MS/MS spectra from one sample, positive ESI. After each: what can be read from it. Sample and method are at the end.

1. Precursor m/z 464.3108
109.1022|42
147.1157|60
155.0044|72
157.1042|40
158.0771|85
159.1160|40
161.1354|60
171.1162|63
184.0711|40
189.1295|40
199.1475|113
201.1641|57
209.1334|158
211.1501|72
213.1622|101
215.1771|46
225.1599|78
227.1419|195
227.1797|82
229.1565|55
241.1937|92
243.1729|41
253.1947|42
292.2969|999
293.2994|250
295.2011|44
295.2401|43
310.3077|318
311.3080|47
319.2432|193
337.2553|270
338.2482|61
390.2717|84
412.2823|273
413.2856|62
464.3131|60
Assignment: Likely the lipid LPE O-18:2 (C23H46NO6P, [M+H]+). Estimated probability 0.74. RT 377 s.
Fragment ions: 109.1022 = C8H13+; 147.1157 = C11H15+; 159.1160 = C12H15+; 171.1162 = C13H15+; 199.1475 = C15H19+; 201.1641 = C15H21+; 209.1334 = C16H17+; 213.1622 = C16H21+; 215.1771 = C16H23+; 225.1599 = C10H26O3P+; 227.1797 = C17H23+; 229.1565 = C16H21O+; 241.1937 = C18H25+; 243.1729 = C17H23O+; 292.2969 = C20H38N+; 295.2011 = C14H32O4P+; 310.3077 = C20H40NO+; 338.2482 = C16H37NO4P+; 390.2717 = C20H41NO4P+; 412.2823 = C19H43NO6P+; 464.3131 = C23H47NO6P+ precursor

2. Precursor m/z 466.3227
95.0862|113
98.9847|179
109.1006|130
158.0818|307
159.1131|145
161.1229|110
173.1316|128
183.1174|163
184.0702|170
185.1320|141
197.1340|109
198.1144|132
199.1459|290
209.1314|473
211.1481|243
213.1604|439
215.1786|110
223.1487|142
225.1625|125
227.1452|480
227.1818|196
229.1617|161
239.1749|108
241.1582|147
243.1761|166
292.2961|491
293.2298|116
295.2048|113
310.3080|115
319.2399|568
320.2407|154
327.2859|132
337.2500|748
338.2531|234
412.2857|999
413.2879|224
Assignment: Small ions: 95.0862 C7H11+. RT 373 s.

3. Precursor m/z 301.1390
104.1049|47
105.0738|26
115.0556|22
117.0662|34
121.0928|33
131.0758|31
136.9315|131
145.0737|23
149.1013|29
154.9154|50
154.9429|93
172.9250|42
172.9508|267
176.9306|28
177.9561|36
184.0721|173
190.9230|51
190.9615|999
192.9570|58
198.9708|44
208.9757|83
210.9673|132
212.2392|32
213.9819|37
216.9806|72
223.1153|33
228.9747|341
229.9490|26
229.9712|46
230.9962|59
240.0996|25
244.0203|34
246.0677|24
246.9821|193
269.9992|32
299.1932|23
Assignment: Ion formula probably C16H22NaO4+. A better scan would help confirm this. Some main peaks are unassigned, so the spectrum may be mixed. RT 384 s.

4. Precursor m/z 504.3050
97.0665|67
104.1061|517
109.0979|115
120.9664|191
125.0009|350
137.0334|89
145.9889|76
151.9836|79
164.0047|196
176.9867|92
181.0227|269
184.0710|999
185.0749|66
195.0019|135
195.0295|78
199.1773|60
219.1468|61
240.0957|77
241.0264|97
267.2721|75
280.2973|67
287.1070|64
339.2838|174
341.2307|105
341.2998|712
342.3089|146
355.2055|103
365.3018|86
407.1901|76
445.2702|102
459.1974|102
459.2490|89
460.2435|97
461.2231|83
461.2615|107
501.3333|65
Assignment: Composition C23H48NNaO7P+; not identified further. Class: Glycerophospholipids. A better scan would help confirm this. Estimated probability 0.95. RT 379 s.
Fragment ions: 104.1061 = C5H14NO+; 120.9664 = C2H2O4P+; 181.0227 = C3H11NaO5P+; 195.0019 = C3H9NaO6P+; 280.2973 = C19H38N+; 365.3018 = C21H42NaO3+; 459.2490 = C21H41NaO7P+; 460.2435 = C20H40NNaO7P+; 461.2615 = C21H43NaO7P+

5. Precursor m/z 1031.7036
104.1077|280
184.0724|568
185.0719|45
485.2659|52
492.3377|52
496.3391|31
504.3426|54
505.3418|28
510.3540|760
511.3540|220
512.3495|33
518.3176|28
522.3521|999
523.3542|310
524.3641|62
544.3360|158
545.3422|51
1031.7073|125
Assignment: Ion formula probably C49H106N2NaO14P2+. Another ion of the same compound would help confirm this. Estimated probability 0.63. RT 368 s.
Fragment ions: 104.1077 = C5H14NO+; 1031.7073 = C49H106N2NaO14P2+ precursor

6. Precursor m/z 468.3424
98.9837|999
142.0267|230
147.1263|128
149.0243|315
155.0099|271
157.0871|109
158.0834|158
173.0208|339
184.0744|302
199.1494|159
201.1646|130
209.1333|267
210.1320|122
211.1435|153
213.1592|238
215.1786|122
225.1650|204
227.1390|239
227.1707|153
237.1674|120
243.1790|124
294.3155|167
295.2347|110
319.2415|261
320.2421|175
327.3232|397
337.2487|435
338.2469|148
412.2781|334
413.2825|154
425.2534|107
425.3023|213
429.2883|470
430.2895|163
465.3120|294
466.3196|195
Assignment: Composition C23H51NO6P+; not identified further. A better scan would help confirm this. Estimated probability 0.97. RT 391 s.
Fragment ions: 98.9837 = H4O4P+; 155.0099 = C3H8O5P+; 157.0871 = C8H13O3+; 199.1494 = C15H19+; 201.1646 = C15H21+; 209.1333 = C16H17+; 211.1435 = C9H24O3P+; 215.1786 = C16H23+; 225.1650 = C17H21+; 227.1390 = C9H24O4P+; 294.3155 = C20H40N+; 327.3232 = C21H43O2+; 337.2487 = C17H38O4P+; 338.2469 = C16H37NO4P+; 412.2781 = C19H43NO6P+; 425.3023 = C21H46O6P+

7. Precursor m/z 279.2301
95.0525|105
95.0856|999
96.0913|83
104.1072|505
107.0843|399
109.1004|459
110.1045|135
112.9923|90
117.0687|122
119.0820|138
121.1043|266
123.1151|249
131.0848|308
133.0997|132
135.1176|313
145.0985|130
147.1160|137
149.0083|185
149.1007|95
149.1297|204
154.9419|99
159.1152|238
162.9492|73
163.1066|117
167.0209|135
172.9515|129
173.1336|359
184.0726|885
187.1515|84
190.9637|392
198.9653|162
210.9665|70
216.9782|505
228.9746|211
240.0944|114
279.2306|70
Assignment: Small ions: 135.1176 C10H15+, 104.1072 C5H14NO+. RT 368 s.

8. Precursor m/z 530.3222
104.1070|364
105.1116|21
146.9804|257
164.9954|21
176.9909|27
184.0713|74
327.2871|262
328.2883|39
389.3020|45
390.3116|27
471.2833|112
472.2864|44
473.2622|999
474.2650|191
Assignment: Likely the lipid LPE 22:4 (C27H48NO7P, [M+H]+). A better scan would help confirm this. Estimated probability 0.71. RT 369 s.
Fragment ions: 104.1070 = C5H14NO+; 184.0713 = C5H15NO4P+; 327.2871 = C20H39O3+; 389.3020 = C25H41O3+; 471.2833 = C25H44O6P+; 473.2622 = C24H42O7P+

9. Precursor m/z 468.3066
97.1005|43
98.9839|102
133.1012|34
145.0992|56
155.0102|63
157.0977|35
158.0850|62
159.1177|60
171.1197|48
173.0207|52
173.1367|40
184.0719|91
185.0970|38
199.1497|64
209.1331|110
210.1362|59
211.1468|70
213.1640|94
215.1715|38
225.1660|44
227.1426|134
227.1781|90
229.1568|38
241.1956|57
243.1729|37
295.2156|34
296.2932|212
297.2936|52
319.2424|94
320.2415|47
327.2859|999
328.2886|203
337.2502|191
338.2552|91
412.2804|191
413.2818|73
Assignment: Ion formula probably C22H47NO7P+. Class: Glycerophospholipids. Estimated probability 0.80. RT 369 s.
Fragment ions: 97.1005 = C7H13+; 98.9839 = H4O4P+; 145.0992 = C11H13+; 155.0102 = C3H8O5P+; 159.1177 = C12H15+; 173.0207 = C3H10O6P+; 184.0719 = C5H15NO4P+; 199.1497 = C15H19+; 209.1331 = C16H17+; 213.1640 = C16H21+; 227.1781 = C17H23+; 241.1956 = C18H25+; 296.2932 = C19H38NO+; 327.2859 = C20H39O3+; 337.2502 = C17H38O4P+; 412.2804 = C19H43NO6P+

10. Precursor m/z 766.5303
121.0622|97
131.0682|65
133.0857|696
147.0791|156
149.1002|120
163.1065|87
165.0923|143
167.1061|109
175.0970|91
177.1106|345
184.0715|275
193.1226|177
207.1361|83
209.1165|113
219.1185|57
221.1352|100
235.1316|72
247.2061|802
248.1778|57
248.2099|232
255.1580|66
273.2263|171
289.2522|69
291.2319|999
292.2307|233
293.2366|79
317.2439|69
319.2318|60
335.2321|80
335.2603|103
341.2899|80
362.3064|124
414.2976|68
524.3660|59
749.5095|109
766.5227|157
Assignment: [M+NH4]+ of C39H72O13; a weak lead is CCCCCCCCCc1ccc(OCCOCCOCCOCCOCCOCCOCCOCCOCCOCCOCCOCCO)cc1 or something close to it. Class: Phenol ethers. Estimated probability 0.52. RT 390 s.
Candidates for C39H72O13 [M+NH4]+, with the chance of each: CCCCCCCCCc1ccc(OCCOCCOCCOCCOCCOCCOCCOCCOCCOCCOCCOCCO)cc1: 0.36; CCC(C)CCC(CC)c1ccc(OCCOCCOCCOCCOCCOCCOCCOCCOCCOCCOCCOCCO)cc1: 0.04; CCCCCCC(C)(C)c1ccc(OCCOCCOCCOCCOCCOCCOCCOCCOCCOCCOCCOCCO)cc1: 0.03; not listed: 0.57
Fragment ions: 131.0682 = C6H11O3+; 133.0857 = C6H13O3+; 147.0791 = C10H11O+; 165.0923 = C10H13O2+; 167.1061 = C10H15O2+; 175.0970 = C8H15O4+; 177.1106 = C8H17O4+; 193.1226 = C12H17O2+; 207.1361 = C13H19O2+; 209.1165 = C12H17O3+; 219.1185 = C17H15+; 221.1352 = C10H21O5+; 235.1316 = C14H19O3+; 247.2061 = C17H27O+; 255.1580 = C14H23O4+; 289.2522 = C20H33O+; 291.2319 = C19H31O2+; 317.2439 = C21H33O2+; 335.2321 = C24H31O+; 362.3064 = C23H40NO2+; 414.2976 = C26H40NO3+; 749.5095 = C39H73O13+; 766.5227 = C39H76NO13+ precursor

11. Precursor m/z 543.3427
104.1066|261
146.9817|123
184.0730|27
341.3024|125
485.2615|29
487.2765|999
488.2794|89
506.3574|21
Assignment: Tentatively the lipid LPS 18:0 (C24H48NO9P, [M+NH4]+). Another ion of the same compound would help confirm this. Estimated probability 0.53. RT 388 s.
Fragment ions: 104.1066 = C5H14NO+; 341.3024 = C21H41O3+; 487.2765 = C20H44N2O9P+

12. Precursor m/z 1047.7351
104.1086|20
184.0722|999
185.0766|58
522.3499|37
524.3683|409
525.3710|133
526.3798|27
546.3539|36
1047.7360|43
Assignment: Ion formula probably C52H109N2O14P2+. Class: Glycerophospholipids. Estimated probability 0.80. RT 381 s.
Fragment ions: 184.0722 = C5H15NO4P+

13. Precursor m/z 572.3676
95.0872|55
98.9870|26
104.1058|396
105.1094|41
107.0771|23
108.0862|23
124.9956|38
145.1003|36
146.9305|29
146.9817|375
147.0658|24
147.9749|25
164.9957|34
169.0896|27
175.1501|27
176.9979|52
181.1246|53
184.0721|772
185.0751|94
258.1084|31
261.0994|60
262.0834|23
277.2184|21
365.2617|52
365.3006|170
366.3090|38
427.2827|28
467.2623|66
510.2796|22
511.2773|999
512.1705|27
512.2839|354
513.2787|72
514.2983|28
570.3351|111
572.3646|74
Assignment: Ion C30H55NO7P+, likely [M+H]+ of C30H54NO7P; structure open. Estimated probability 0.76. RT 373 s.
Fragment ions: 104.1058 = C5H14NO+; 184.0721 = C5H15NO4P+; 365.3006 = C23H41O3+; 572.3646 = C30H55NO7P+ precursor

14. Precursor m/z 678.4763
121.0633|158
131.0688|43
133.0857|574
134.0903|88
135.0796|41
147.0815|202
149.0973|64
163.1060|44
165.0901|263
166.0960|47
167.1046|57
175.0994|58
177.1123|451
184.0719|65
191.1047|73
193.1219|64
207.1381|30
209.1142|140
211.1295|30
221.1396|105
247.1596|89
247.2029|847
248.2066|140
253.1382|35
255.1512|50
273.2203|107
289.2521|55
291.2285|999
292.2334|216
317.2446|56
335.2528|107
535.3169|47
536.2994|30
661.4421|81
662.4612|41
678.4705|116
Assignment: Ion C35H68NO11+, likely [M+NH4]+ of C35H64O11; structure open. A better scan would help confirm this. Estimated probability 0.73. RT 389 s.
Candidates for C35H64O11 [M+NH4]+, with the chance of each: CCCCCCCCCc1ccc(OCCOCCOCCOCCOCCOCCOCCOCCOCCOCCO)cc1: 0.19; CCCCCCC(C)(C)c1ccc(OCCOCCOCCOCCOCCOCCOCCOCCOCCOCCO)cc1: 0.11; CC(C)CC(C)CC(C)c1ccc(OCCOCCOCCOCCOCCOCCOCCOCCOCCOCCO)cc1: 0.03; not listed: 0.67
Fragment ions: 121.0633 = C8H9O+; 131.0688 = C6H11O3+; 133.0857 = C6H13O3+; 135.0796 = C9H11O+; 147.0815 = C10H11O+; 149.0973 = C10H13O+; 165.0901 = C10H13O2+; 167.1046 = C10H15O2+; 177.1123 = C8H17O4+; 191.1047 = C12H15O2+; 193.1219 = C12H17O2+; 221.1396 = C10H21O5+; 247.2029 = C17H27O+; 273.2203 = C19H29O+; 289.2521 = C20H33O+; 291.2285 = C19H31O2+; 317.2446 = C21H33O2+; 678.4705 = C35H68NO11+ precursor

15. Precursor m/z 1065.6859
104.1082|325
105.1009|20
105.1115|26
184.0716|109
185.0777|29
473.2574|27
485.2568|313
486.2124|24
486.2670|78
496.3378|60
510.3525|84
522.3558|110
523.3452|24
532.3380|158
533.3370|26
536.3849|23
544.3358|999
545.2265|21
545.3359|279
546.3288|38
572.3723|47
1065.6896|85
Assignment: Composition C52H104N2NaO14P2+; not identified further. Some main peaks are unassigned, so the spectrum may be mixed. RT 369 s.

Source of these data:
Source given for the study: animalia
Mass spectrometer: maXis
Preparation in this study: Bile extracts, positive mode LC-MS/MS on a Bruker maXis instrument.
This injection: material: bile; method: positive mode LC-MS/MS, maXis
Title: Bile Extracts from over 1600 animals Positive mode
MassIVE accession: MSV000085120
